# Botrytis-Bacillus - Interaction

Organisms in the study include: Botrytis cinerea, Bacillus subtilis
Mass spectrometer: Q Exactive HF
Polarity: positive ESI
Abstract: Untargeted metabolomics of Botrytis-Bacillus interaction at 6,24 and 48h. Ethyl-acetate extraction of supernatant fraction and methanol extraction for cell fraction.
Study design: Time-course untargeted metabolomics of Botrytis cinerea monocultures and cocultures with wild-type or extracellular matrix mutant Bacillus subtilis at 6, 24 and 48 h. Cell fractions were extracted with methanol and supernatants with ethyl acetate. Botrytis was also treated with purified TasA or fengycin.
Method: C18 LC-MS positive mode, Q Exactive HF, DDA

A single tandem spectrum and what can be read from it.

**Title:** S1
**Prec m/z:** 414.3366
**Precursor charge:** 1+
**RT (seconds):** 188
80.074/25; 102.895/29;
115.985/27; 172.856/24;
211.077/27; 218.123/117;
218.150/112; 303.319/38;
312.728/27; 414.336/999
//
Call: Best ion formula, uncertain: C27H44NO2+.
